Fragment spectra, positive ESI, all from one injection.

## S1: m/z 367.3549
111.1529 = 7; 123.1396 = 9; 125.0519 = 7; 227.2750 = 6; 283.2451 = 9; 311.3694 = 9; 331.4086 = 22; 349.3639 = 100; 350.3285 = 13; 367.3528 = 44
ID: Ion formula C24H47O2+; adduct and structure open. A better scan would help confirm this. Much of the strong signal is not assigned to this ion. tR 37.7 min.

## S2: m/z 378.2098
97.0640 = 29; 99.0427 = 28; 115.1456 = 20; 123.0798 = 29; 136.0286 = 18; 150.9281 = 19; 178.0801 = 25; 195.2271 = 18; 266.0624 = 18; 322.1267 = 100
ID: Best ion formula, uncertain: C17H32NO8+. This spectrum alone may not be enough to confirm it. tR 37.8 min.

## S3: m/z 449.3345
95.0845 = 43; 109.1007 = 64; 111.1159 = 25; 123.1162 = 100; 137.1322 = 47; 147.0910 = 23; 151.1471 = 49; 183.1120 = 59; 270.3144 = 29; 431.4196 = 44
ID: Ranked ion formulas (unconfirmed): C26H45N2O4+, score 0.59. Top candidate: [M+H]+ of C26H44N2O4. Assuming C26H45N2O4+: assigned ions: 270.3144 C18H40N+, 183.1120 C9H15N2O2+, 151.1471 C11H19+, 147.0910 C9H11N2+, 137.1322 C10H17+, 123.1162 C9H15+, 111.1159 C8H15+, 109.1007 C8H13+, 95.0845 C7H11+. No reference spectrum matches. tR 38.6 min.

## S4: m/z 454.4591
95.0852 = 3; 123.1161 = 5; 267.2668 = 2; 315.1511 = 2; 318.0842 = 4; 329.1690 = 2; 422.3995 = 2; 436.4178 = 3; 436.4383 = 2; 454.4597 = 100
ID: Best ion formula, uncertain: C29H60NO2+. tR 38.8 min.

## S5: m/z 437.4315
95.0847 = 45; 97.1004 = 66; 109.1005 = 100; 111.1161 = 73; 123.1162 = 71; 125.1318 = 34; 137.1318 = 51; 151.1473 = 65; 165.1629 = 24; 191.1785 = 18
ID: Ion C29H57O2+, likely [M+H]+ of C29H56O2; structure open. Confidence 0.86. tR 37.7 min.
Fragment ions: 95.0847 C7H11+; 97.1004 C7H13+; 109.1005 C8H13+; 111.1161 C8H15+; 123.1162 C9H15+; 125.1318 C9H17+; 137.1318 C10H17+; 151.1473 C11H19+; 165.1629 C12H21+; 191.1785 C14H23+

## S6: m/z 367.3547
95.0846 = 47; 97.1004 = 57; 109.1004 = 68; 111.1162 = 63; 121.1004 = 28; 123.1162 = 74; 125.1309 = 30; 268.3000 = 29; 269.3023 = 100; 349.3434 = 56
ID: Ion C24H47O2+, likely [M+H]+ of C24H46O2; structure open. Confidence 0.85. tR 40.4 min.
Fragment ions: 95.0846 C7H11+; 97.1004 C7H13+; 109.1004 C8H13+; 111.1162 C8H15+; 121.1004 C9H13+; 123.1162 C9H15+; 125.1309 C9H17+; 349.3434 C24H45O+

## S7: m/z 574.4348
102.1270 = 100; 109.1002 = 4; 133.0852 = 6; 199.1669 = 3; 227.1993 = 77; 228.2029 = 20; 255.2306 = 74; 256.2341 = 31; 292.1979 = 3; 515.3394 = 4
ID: By mass alone: 133.0852 C6H13O3+, 102.1270 C6H16N+. No formula scored well. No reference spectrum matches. tR 36.8 min.

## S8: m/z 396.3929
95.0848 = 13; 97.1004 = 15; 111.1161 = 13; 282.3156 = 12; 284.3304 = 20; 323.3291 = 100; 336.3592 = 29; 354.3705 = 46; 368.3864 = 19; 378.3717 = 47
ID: By mass alone: 111.1161 C8H15+, 97.1004 C7H13+, 95.0848 C7H11+. No formula scored well. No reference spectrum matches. tR 38.7 min.

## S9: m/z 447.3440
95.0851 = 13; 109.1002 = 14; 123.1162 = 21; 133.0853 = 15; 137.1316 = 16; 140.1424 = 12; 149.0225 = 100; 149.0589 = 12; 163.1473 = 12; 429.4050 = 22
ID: Ion C28H47O4+, likely [M+H]+ of C28H46O4; structure open. Class: Benzene and substituted derivatives. Confidence 0.71. tR 38.4 min.
Fragment ions: 95.0851 C7H11+; 109.1002 C8H13+; 123.1162 C9H15+; 137.1316 C10H17+; 149.0225 C8H5O3+; 149.0589 C9H9O2+; 163.1473 C12H19+
Candidates for C28H46O4 [M+H]+, with the chance of each: Didecyl phthalate, CCCCCCCCCCOC(=O)c1ccccc1C(=O)OCCCCCCCCCC, p=0.08; bis(2-propylheptyl) benzene-1,2-dicarboxylate, CCCCCC(CCC)COC(=O)c1ccccc1C(=O)OCC(CCC)CCCCC, p=0.06; not listed, p=0.86

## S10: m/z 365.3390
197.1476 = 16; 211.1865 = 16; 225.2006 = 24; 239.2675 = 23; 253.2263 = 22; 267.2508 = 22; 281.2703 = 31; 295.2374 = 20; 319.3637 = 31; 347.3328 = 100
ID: Best ion formula, uncertain: C24H45O2+. Much of the strong signal is not assigned to this ion. tR 37.1 min.

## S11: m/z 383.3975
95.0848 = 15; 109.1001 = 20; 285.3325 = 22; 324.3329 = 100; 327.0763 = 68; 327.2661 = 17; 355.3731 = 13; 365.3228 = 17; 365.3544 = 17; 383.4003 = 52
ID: By mass alone: 109.1001 C8H13+, 95.0848 C7H11+. No formula scored well. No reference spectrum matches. tR 36.6 min.

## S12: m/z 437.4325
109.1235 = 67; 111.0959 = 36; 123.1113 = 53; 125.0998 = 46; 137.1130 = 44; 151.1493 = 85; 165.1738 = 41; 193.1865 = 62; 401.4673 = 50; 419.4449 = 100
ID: Ion formula C29H57O2+; adduct and structure open. A better scan would help confirm this. Much of the strong signal is not assigned to this ion. tR 38.8 min.

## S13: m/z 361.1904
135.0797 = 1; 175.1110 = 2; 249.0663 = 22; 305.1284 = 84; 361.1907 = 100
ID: Ion C21H30O3P+, likely [M+H]+ of C21H29O3P; structure open. Confidence 0.70. tR 37.6 min.
Fragment ions: 249.0663 C13H14O3P+; 305.1284 C17H22O3P+; 361.1907 precursor
Candidates for C21H29O3P [M+H]+, with the chance of each: CC(C)(C)c1ccc(OP(C)(=O)Oc2ccc(C(C)(C)C)cc2)cc1, p=0.20; CC(C)(C)c1ccccc1OP(C)(=O)Oc1ccccc1C(C)(C)C (in silico), p=0.04; not listed, p=0.76

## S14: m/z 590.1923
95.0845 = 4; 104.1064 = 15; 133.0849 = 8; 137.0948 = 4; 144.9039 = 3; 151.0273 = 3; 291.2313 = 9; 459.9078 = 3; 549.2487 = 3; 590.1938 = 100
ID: By mass alone: 104.1064 C5H14NO+, 95.0845 C7H11+. Possible markers: 104.1064 (choline). No formula scored well. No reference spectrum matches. tR 36.7 min.

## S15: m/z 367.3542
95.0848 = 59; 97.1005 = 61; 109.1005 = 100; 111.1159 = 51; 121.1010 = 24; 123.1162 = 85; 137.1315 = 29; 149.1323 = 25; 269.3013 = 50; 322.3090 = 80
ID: Ion C24H47O2+, likely [M+H]+ of C24H46O2; structure open. Confidence 0.90. tR 39.2 min.
Fragment ions: 95.0848 C7H11+; 97.1005 C7H13+; 109.1005 C8H13+; 111.1159 C8H15+; 121.1010 C9H13+; 123.1162 C9H15+; 137.1315 C10H17+; 149.1323 C11H17+

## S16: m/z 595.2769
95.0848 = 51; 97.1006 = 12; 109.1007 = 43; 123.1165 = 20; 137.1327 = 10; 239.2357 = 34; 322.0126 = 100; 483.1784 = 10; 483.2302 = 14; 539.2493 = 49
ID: By mass alone: 123.1165 C9H15+, 109.1007 C8H13+, 97.1006 C7H13+, 95.0848 C7H11+. Ranked ion formulas (unconfirmed): C36H39N2O6+, score 0.18. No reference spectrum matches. tR 38.5 min.

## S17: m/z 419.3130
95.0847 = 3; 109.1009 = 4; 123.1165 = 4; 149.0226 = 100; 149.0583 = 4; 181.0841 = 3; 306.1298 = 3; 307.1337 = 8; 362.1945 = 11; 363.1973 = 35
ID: Ion C26H43O4+, likely [M+H]+ of C26H42O4; structure open. Class: Benzene and substituted derivatives. Confidence 0.82. tR 38.4 min.
Fragment ions: 149.0226 C8H5O3+
Candidates for C26H42O4 [M+H]+, with the chance of each: 2-(16-methylheptadecoxycarbonyl)benzoic acid, CC(C)CCCCCCCCCCCCCCCOC(=O)c1ccccc1C(=O)O, p=0.06; Diisononyl phthalate, CC(C)CCCCCCOC(=O)c1ccccc1C(=O)OCCCCCCC(C)C, p=0.04; 2-octadecoxycarbonylbenzoic acid, CCCCCCCCCCCCCCCCCCOC(=O)c1ccccc1C(=O)O, p=0.03; not listed, p=0.87

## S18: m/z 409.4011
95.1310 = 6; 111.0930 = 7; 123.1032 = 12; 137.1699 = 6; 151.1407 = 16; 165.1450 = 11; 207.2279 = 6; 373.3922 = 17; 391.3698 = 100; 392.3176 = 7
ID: Ion formula C27H53O2+; adduct and structure open. A better scan would help confirm this. Much of the strong signal is not assigned to this ion. tR 37.8 min.

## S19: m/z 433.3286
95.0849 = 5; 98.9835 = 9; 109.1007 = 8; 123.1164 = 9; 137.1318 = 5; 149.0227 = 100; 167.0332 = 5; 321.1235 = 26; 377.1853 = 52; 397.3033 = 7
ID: Ion C27H45O4+, likely [M+H]+ of C27H44O4; structure open. Confidence 0.81. tR 38.8 min.
Fragment ions: 95.0849 C7H11+; 109.1007 C8H13+; 123.1164 C9H15+; 137.1318 C10H17+; 149.0227 C8H5O3+; 167.0332 C8H7O4+

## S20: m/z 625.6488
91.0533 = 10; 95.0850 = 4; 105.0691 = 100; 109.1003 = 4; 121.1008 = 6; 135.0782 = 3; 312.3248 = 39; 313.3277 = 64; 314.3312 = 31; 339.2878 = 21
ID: Possibly a dimer of the ion at 313.3277. By mass alone: 121.1008 C9H13+, 105.0691 C8H9+, 91.0533 C7H7+. No formula scored well. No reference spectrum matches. tR 40.3 min.

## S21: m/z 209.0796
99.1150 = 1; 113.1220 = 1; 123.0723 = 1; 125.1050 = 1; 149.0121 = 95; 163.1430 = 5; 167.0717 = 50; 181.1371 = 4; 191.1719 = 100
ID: Best ion formula, uncertain: C11H13O4+. A better scan would help confirm this. Much of the strong signal is not assigned to this ion. tR 37.0 min.

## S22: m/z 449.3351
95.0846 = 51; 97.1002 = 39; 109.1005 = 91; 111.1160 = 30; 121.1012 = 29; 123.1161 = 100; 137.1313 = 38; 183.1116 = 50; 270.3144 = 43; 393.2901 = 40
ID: Ranked ion formulas (unconfirmed): C26H45N2O4+, score 0.68. Top candidate: [M+H]+ of C26H44N2O4. Assuming C26H45N2O4+: assigned ions: 270.3144 C18H40N+, 183.1116 C9H15N2O2+, 137.1313 C10H17+, 123.1161 C9H15+, 121.1012 C9H13+, 111.1160 C8H15+, 109.1005 C8H13+, 97.1002 C7H13+, 95.0846 C7H11+. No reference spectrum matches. tR 39.6 min.

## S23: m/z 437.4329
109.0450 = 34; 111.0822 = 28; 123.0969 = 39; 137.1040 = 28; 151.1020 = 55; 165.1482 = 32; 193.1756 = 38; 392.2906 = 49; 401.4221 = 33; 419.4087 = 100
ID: Ion formula C29H57O2+; adduct and structure open. A better scan would help confirm this. Much of the strong signal is not assigned to this ion. tR 36.7 min.

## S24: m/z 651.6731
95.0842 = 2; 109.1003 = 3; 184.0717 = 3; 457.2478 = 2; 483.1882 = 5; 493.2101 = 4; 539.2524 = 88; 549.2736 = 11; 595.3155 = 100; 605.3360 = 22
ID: Ion formula C42H87N2O2+; adduct and structure open. A better scan would help confirm this. Much of the strong signal is not assigned to this ion. tR 40.0 min.

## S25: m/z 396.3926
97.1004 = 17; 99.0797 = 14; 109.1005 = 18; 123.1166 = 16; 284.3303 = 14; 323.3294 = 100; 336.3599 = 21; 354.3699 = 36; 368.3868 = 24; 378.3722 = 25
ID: By mass alone: 123.1166 C9H15+, 109.1005 C8H13+, 99.0797 C6H11O+, 97.1004 C7H13+. Ranked ion formulas (unconfirmed): C24H50N3O+, score 0.24. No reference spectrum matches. tR 37.7 min.

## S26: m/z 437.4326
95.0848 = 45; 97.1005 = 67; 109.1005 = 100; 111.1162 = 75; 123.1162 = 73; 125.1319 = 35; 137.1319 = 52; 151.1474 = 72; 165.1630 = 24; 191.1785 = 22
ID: Ion C29H57O2+, likely [M+H]+ of C29H56O2; structure open. Confidence 0.86. tR 39.8 min.
Fragment ions: 95.0848 C7H11+; 97.1005 C7H13+; 109.1005 C8H13+; 111.1162 C8H15+; 123.1162 C9H15+; 125.1319 C9H17+; 137.1319 C10H17+; 151.1474 C11H19+; 165.1630 C12H21+; 191.1785 C14H23+

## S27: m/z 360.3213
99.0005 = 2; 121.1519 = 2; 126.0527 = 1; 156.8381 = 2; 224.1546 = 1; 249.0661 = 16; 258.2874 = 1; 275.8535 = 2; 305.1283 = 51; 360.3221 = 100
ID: Best ion formula, uncertain: C22H43NNaO+. Another ion of the same compound would help confirm this. tR 37.6 min.

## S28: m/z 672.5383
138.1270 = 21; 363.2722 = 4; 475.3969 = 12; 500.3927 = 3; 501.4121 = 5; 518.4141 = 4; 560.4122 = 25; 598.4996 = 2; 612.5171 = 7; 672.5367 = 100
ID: Mass differences fit C2H4O2 to 612.5171. By mass alone: 138.1270 C9H16N+. Ranked ion formulas (unconfirmed): C38H74NO8+, score 0.46. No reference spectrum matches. tR 39.3 min.

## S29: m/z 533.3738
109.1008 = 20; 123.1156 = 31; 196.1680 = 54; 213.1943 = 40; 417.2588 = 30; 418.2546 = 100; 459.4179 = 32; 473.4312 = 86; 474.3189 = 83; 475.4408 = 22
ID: By mass alone: 123.1156 C9H15+, 109.1008 C8H13+. No formula scored well. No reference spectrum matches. tR 38.2 min.

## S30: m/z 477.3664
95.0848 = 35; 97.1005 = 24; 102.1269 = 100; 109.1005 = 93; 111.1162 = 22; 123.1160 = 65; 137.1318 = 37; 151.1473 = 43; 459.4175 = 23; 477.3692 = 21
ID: Ranked ion formulas (unconfirmed): C28H49N2O4+, score 0.55. Top candidate: [M+H]+ of C28H48N2O4. Assuming C28H49N2O4+: fragments: 151.1473 C11H19+, 137.1318 C10H17+, 123.1160 C9H15+, 111.1162 C8H15+, 109.1005 C8H13+, 102.1269 C6H16N+, 97.1005 C7H13+, 95.0848 C7H11+. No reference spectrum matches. tR 37.6 min.

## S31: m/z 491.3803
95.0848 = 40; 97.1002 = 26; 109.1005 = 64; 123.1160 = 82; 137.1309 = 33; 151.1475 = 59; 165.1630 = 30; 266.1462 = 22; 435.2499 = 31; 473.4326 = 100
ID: By mass alone: 165.1630 C12H21+, 151.1475 C11H19+, 123.1160 C9H15+, 109.1005 C8H13+, 97.1002 C7H13+, 95.0848 C7H11+. No formula scored well. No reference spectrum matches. tR 39.3 min.

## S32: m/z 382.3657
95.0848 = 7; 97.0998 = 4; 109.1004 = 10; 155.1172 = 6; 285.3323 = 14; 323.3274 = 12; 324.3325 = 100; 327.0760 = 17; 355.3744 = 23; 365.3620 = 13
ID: Ion formula C24H48NO2+; adduct and structure open. A better scan would help confirm this. Much of the strong signal is not assigned to this ion. tR 38.2 min.

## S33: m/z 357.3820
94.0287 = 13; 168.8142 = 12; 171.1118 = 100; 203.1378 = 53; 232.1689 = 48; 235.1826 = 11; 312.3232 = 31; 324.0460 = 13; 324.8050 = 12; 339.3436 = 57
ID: By mass alone: 94.0287 C5H4NO+. No formula scored well. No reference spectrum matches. tR 40.0 min.

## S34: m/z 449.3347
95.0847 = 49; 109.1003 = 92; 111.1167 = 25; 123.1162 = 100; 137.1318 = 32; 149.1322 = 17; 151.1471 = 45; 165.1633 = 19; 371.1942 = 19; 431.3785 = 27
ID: Ranked ion formulas (unconfirmed): C26H45N2O4+, score 0.55. Top candidate: [M+H]+ of C26H44N2O4. Assuming C26H45N2O4+: peaks explained: 165.1633 C12H21+, 151.1471 C11H19+, 149.1322 C11H17+, 137.1318 C10H17+, 123.1162 C9H15+, 111.1167 C8H15+, 109.1003 C8H13+, 95.0847 C7H11+. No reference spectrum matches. tR 37.4 min.

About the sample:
Source: Homo sapiens
Acquired on: LTQ Orbitrap Velos
Material: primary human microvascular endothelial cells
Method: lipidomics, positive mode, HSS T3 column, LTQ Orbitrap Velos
Time: 12 h
Extract: MPLEx chloroform phase (lipids)
Treatment: icMERS-CoV infection
Dataset: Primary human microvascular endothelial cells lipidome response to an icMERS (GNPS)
Tags: omics, lipidomics, MERS-CoV
